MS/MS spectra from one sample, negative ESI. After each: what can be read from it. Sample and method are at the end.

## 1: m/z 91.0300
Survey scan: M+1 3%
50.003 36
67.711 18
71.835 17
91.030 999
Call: Ion C5H3N2-, likely [M-H]- of C5H4N2; structure open. This scan alone may not settle the call. Estimated probability 0.88. It comes off at 656 s. Collision energy 30.
Peak assignments: 50.003 C3N- loss of C2H3N; 91.030 C5H3N2- (precursor)
Ranked candidates for C5H4N2 [M-H]-: Pyrrole-2-carbonitrile, N#Cc1ccc[nH]1 0.21; 1H-pyrrole-3-carbonitrile, N#Cc1cc[nH]c1 0.09; not listed 0.70

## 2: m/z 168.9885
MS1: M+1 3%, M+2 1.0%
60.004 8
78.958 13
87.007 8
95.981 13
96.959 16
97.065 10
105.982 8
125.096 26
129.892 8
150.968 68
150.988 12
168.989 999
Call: Reads as inorganic or metal-containing ion. This scan alone may not settle the call. Estimated probability 0.78. It comes off at 674 s. Collision energy 30.

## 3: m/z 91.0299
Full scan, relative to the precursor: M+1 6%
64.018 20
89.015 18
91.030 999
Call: Ion C5H3N2-, likely [M-H]- of C5H4N2; structure open. Estimated probability 0.88. It comes off at 684 s. Collision energy 30.
Peak assignments: 64.018 C4H2N- loss of HCN; 91.030 C5H3N2- (precursor)

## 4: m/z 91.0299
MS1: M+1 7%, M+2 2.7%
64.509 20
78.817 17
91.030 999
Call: Ion formula probably C5H3N2-. This scan alone may not settle the call. It comes off at 689 s. Collision energy 30.

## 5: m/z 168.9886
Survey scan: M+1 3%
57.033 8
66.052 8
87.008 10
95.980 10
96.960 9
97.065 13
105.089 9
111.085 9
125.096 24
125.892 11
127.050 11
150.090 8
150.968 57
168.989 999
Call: Reads as inorganic or metal-containing ion. This scan alone may not settle the call. Estimated probability 0.78. It comes off at 705 s. Collision energy 30.

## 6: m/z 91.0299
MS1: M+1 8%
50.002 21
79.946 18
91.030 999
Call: Ion C5H3N2-, likely [M-H]- of C5H4N2; structure open. This scan alone may not settle the call. Estimated probability 0.92. It comes off at 718 s. Collision energy 30.
Peak assignments: 50.002 C3N- loss of C2H3N; 91.030 C5H3N2- (precursor)
Ranked candidates for C5H4N2 [M-H]-: Pyrrole-2-carbonitrile, N#Cc1ccc[nH]1 0.31; 1H-pyrrole-3-carbonitrile, N#Cc1cc[nH]c1 0.05; pent-2-enedinitrile, N#CC=CCC#N 0.03; not listed 0.61

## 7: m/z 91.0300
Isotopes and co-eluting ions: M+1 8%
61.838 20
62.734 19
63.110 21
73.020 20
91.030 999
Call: Composition C5H3N2-; not identified further. This scan alone may not settle the call. It comes off at 723 s. Collision energy 30.

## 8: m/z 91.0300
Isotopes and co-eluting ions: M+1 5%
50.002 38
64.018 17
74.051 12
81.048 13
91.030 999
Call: Ion C5H3N2-, likely [M-H]- of C5H4N2; structure open. This scan alone may not settle the call. Estimated probability 0.92. It comes off at 773 s. Collision energy 30.
Peak assignments: 50.002 C3N- loss of C2H3N; 64.018 C4H2N- loss of HCN; 91.030 C5H3N2- (precursor)
Ranked candidates for C5H4N2 [M-H]-: Pyrrole-2-carbonitrile, N#Cc1ccc[nH]1 0.31; 1H-pyrrole-3-carbonitrile, N#Cc1cc[nH]c1 0.05; pent-2-enedinitrile, N#CC=CCC#N 0.03; not listed 0.61

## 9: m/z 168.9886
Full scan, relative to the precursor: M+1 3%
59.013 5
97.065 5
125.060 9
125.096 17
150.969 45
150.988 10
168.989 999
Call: Reads as inorganic or metal-containing ion. Estimated probability 0.80. It comes off at 777 s. Collision energy 30.

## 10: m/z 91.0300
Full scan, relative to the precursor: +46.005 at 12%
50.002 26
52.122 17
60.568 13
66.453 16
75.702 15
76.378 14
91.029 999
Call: Composition C5H3N2-; not identified further. This scan alone may not settle the call. It comes off at 779 s. Collision energy 30.

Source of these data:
Species: Homo sapiens
MS platform: Thermo Q Exactive Plus Orbitrap
Preparation in this study: Cells quenched on dry ice with acidified ACN/MeOH/water plus 15N5-ADP; HILIC amide column, Q Exactive Plus, negative mode, full MS 60-900 m/z with data-dependent MS2.
This injection: strain: A549; method: HILIC amide, negative mode, 1,2-13C-glucose labelling; material: cultured cells; genotype: doxycycline-inducible NRF2 knockdown (shNRF2); chromatography: HILIC; XBridge BEH Amide (100 x 2.1mm,2.5um)
Dataset: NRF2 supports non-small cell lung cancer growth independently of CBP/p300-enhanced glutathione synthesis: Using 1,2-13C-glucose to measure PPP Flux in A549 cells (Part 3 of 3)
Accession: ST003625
